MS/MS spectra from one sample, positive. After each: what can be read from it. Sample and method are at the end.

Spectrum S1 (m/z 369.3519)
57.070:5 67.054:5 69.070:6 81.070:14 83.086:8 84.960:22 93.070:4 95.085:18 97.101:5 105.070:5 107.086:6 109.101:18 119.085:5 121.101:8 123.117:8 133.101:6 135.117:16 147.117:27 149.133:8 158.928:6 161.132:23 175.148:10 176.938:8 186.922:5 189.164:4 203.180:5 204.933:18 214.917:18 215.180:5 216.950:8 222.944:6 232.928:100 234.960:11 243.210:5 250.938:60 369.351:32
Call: Likely formula C27H48O2 ([M+H-2H2O]+, ion C27H45+). Some main peaks are unassigned, so the spectrum may be mixed. Elutes at 0.2 min.

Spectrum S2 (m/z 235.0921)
56.050:20[C3H6N+] 58.066:2 62.982:2 74.024:1 74.060:2 86.060:3 88.039:4 102.055:100[C4H8NO2+] 103.013:1 103.058:6 114.055:3 130.065:2 132.045:1 132.065:27[C5H10NO3+] 132.987:7[C2HN2O5+] 133.069:2 134.045:1 143.081:3 146.060:37 157.076:1 158.059:2 160.060:38[C6H10NO4+ (loss of C2H5NO2)] 161.064:3 171.076:2 175.086:1 176.066:7 177.070:1 188.128:1 189.087:21[C7H13N2O4+ (loss of CH2O2)] 190.090:2 203.010:1 217.082:14[C8H13N2O5+ (loss of H2O)] 218.085:2 219.076:6 235.092:29[precursor]
Call: [M+H]+ of C8H14N2O6; best candidate, uncertain: Ethylenediaminetriacetic acid, O=C(O)CNCCN(CC(=O)O)CC(=O)O. Likely class: Carboxylic acids and derivatives. Elutes at 0.4 min.
Candidates for C8H14N2O6 [M+H]+, with the chance of each: Ethylenediaminetriacetic acid, O=C(O)CNCCN(CC(=O)O)CC(=O)O (0.69); something else (0.31)

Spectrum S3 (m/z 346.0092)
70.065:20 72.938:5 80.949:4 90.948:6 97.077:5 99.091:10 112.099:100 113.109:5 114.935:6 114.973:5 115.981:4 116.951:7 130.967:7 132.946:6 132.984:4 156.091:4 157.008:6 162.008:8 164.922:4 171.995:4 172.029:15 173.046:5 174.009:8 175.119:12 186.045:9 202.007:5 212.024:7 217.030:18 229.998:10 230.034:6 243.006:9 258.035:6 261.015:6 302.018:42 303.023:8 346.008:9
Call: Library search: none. No formula scored well. Losses from the precursor: CO2 to 302.018. Fragments with one fitting formula: 99.091 C5H11N2+, 70.065 C4H8N+. Elutes at 0.4 min.

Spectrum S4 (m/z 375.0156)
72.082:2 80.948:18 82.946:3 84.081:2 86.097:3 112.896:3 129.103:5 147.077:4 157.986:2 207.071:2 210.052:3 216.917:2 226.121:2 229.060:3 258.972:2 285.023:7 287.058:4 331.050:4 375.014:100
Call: Reads as inorganic or metal-containing ion. This scan alone may not settle the call. Elutes at 0.4 min.

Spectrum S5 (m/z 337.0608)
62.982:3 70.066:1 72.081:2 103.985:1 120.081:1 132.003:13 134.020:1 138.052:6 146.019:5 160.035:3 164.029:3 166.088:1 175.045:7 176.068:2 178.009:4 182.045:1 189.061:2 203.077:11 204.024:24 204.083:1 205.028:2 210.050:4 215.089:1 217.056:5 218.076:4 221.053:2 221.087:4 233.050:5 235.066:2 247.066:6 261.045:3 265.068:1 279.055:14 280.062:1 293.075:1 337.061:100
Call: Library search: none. No formula scored well. Fragments with one fitting formula: 120.081 C8H10N+, 72.081 C4H10N+. Elutes at 0.4 min.

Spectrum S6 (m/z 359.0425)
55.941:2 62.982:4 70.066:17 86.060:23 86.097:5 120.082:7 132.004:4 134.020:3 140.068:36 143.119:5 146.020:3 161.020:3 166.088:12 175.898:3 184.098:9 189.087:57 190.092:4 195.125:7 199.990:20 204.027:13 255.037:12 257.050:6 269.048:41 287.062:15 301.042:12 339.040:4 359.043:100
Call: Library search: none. No formula scored well. Fragments with one fitting formula: 143.119 C7H15N2O+, 86.097 C5H12N+, 86.060 C4H8NO+, 70.066 C4H8N+. Elutes at 0.5 min.

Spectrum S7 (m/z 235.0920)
55.935:2 56.050:22[C3H6N+] 58.066:2 60.081:2 74.060:3 85.028:8[C4H5O2+] 86.032:5 86.060:3 87.032:6 88.039:3 102.055:100[C4H8NO2+] 103.058:4 114.055:3 120.081:3 130.086:2 132.066:27[C5H10NO3+] 133.069:2 136.076:2 143.081:4[C6H11N2O2+ (loss of C2H4O4)] 146.060:3 160.060:38[C6H10NO4+ (loss of C2H5NO2)] 161.064:3 171.076:2 172.954:2 175.086:3 183.912:2 188.074:3 189.087:20[C7H13N2O4+ (loss of CH2O2)] 190.091:2 192.065:3 198.076:1 201.923:2 213.923:7 217.082:14[C8H13N2O5+ (loss of H2O)] 218.084:2 235.092:29[precursor]
Call: [M+H]+ of C8H14N2O6; best candidate, uncertain: Ethylenediaminetriacetic acid, O=C(O)CNCCN(CC(=O)O)CC(=O)O. Likely class: Carboxylic acids and derivatives. Elutes at 0.6 min.
Candidates for C8H14N2O6 [M+H]+, with the chance of each: Ethylenediaminetriacetic acid, O=C(O)CNCCN(CC(=O)O)CC(=O)O (0.70); something else (0.30)

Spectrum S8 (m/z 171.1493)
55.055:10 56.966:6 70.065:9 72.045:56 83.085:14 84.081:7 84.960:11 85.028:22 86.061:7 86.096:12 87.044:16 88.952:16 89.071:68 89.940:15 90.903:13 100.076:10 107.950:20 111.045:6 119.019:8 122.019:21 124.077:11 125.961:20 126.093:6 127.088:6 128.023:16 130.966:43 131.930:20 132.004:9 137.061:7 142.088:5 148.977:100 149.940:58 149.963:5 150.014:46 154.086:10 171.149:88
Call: Tentative composition C9H19N2O+. This scan alone may not settle the call. Some main peaks are unassigned, so the spectrum may be mixed. Elutes at 0.6 min.

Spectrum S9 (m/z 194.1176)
56.965:1 58.065:6[C3H8N+] 81.034:1 89.060:7 91.054:20[C7H7+] 92.058:1 94.065:31[C6H8N+] 95.069:1 102.056:2[C4H8NO2+ (loss of C7H8)] 109.958:5 113.964:1 121.028:51[C7H5O2+ (loss of C4H11N)] 126.973:1 131.975:1 133.087:1 135.044:16[C8H7O2+ (loss of C3H9N)] 136.049:1 136.077:1 141.972:3 142.979:1 144.983:1 148.025:1 149.061:2[C9H9O2+ (loss of C2H7N)] 149.073:12 149.963:3 150.093:1 151.035:1 154.942:5 170.973:5 172.952:22 172.979:2 174.015:3 177.068:1 178.088:1 190.964:9 194.118:100[precursor]
Call: Likely formula C11H15NO2 ([M+H]+, ion C11H16NO2+). Elutes at 0.6 min.

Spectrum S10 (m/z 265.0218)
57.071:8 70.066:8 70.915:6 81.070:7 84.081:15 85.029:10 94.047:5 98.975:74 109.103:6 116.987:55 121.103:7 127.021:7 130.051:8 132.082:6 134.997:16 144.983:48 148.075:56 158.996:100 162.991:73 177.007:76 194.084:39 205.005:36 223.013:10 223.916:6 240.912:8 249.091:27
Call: Reads as calcium adduct ion (CaC5H14O8Na+). Elutes at 0.6 min.

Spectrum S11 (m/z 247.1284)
70.029:31[C3H4NO+] 72.081:5[C4H10N+] 74.024:19[C2H4NO2+] 83.050:4[C5H7O+] 84.960:4 86.096:100[C5H12N+] 87.100:4 88.039:15[C3H6NO2+] 98.097:3 102.055:4[C4H8NO2+] 107.049:21[C7H7O+] 109.029:3 116.071:18[C5H10NO2+] 124.088:8 132.066:15[C5H10NO3+] 132.102:48[C6H14NO2+] 135.046:11 153.056:9 155.119:8 156.082:4 156.103:4 160.061:19[C6H10NO4+ (loss of C4H9NO)] 166.088:3 171.065:16[C8H11O4+ (loss of C2H8N2O)] 175.033:4 184.099:4 184.115:14 188.109:3 189.009:4 201.123:73[C9H17N2O3+ (loss of CH2O2)] 202.130:9 230.120:33 230.141:16 231.068:26 231.121:4 247.131:15[precursor]
Call: Likely formula C10H18N2O5 ([M+H]+, ion C10H19N2O5+). Likely class: Carboxylic acids and derivatives. Elutes at 0.6 min.
Candidates for C10H18N2O5 [M+H]+, with the chance of each: Asp-Ile, CCC(C)C(NC(=O)C(N)CC(=O)O)C(=O)O (0.39); beta-Aspartylleucine, CC(C)CC(NC(=O)CC(N)C(=O)O)C(=O)O (0.11); beta-Asp-Ile, CCC(C)C(NC(=O)CC(N)C(=O)O)C(=O)O (0.06); Leu-Asp, CC(C)CC(N)C(=O)NC(CC(=O)O)C(=O)O (0.05); aspartylleucine, CC(C)CC(NC(=O)C(N)CC(=O)O)C(=O)O (0.04); something else (0.35)

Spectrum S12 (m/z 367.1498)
81.070:7[C6H9+] 85.029:5[C4H5O2+] 95.086:10[C7H11+] 109.102:13 130.066:5[C9H8N+] 132.081:19[C9H10N+] 135.118:11 144.081:13[C10H10N+] 146.060:24[C9H8NO+] 147.117:21[C11H15+] 156.081:14[C11H10N+] 161.132:18[C12H17+] 181.952:5 188.071:100[C11H10NO2+] 189.074:17 196.977:6 202.088:6 205.097:15[C11H13N2O2+] 207.993:6 222.956:7 229.097:22[C13H13N2O2+] 230.081:18[C13H12NO3+] 236.973:9 238.004:4 239.009:25 247.112:11 251.984:9 258.116:10 264.987:54 265.994:7 280.014:4 281.995:8 283.001:8 324.001:44 332.120:8 367.153:4[precursor]
Call: [M+H]+ of C17H22N2O7; best candidate, uncertain: Tryptophan 2-C-mannoside, NC(Cc1c(C2OC(CO)C(O)C(O)C2O)[nH]c2ccccc12)C(=O)O. Elutes at 0.6 min.
Candidates for C17H22N2O7 [M+H]+, with the chance of each: Tryptophan 2-C-mannoside, NC(Cc1c(C2OC(CO)C(O)C(O)C2O)[nH]c2ccccc12)C(=O)O (0.52); 1-beta-D-Glucopyranosyl-L-tryptophan, NC(Cc1cn(C2OC(CO)C(O)C(O)C2O)c2ccccc12)C(=O)O (0.17); something else (0.31)

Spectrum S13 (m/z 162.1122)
55.055:1[C4H7+] 56.965:1 57.034:1[C3H5O+] 60.081:16[C3H10N+] 69.034:5[C4H5O+ (loss of C3H11NO2)] 71.050:2[C4H7O+ (loss of C3H9NO2)] 72.081:11[C4H10N+ (loss of C3H6O3)] 73.029:2[C3H5O2+ (loss of C4H11NO)] 75.045:1[C3H7O2+ (loss of C4H9NO)] 80.945:3 81.000:4 81.034:1[C5H5O+ (loss of C2H11NO2)] 83.013:2[C4H3O2+ (loss of C3H13NO)] 83.049:2[C5H7O+ (loss of C2H9NO2)] 84.960:28 85.028:7[C4H5O2+ (loss of C3H11NO)] 87.045:2[C4H7O2+ (loss of C3H9NO)] 98.987:2 99.044:6[C5H7O2+ (loss of C2H9NO)] 102.091:6[C5H12NO+ (loss of C2H4O2)] 102.970:7 103.039:23[C4H7O3+ (loss of C3H9N)] 116.071:2[C5H10NO2+ (loss of C2H6O)] 116.966:6 116.997:3 117.055:7[C5H9O3+ (loss of C2H7N)] 117.981:2 120.981:4 135.008:4 139.031:2 139.982:19 141.027:2 143.997:2 145.051:1 146.083:2 162.112:100[precursor]
Call: The ion is C7H16NO3+. Elutes at 0.6 min.

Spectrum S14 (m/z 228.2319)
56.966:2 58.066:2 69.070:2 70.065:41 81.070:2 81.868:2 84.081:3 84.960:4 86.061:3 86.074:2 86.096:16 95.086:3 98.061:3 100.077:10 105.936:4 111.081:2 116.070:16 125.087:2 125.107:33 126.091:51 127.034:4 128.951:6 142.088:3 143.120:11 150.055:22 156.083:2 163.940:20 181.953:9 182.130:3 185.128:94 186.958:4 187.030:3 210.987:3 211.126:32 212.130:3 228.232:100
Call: Tentative composition C14H30NO+. This scan alone may not settle the call. Some main peaks are unassigned, so the spectrum may be mixed. Elutes at 0.7 min.

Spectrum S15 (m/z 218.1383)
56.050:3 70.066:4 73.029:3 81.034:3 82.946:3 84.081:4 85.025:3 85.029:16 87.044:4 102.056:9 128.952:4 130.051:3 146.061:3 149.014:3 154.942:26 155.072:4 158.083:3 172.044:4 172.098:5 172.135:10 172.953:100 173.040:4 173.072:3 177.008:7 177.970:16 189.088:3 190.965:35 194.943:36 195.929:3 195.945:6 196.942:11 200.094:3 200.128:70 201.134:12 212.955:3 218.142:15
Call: Tentative composition C10H20NO4+. Some main peaks are unassigned, so the spectrum may be mixed. Elutes at 0.7 min.

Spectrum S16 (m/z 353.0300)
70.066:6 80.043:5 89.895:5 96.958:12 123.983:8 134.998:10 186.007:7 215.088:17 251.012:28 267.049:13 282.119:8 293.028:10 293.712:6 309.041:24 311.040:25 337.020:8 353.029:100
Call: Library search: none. No formula scored well. Losses from the precursor: CO2 to 309.041. Fragments with one fitting formula: 70.066 C4H8N+. Elutes at 0.7 min.

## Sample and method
Source: Homo sapiens
Mass spectrometer: Q Exactive
Preparation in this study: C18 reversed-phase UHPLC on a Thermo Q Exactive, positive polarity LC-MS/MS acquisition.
Sample metadata: method: C18 RP-UHPLC, positive mode, Q Exactive; material: blood plasma
Study: ONR HumanStudy
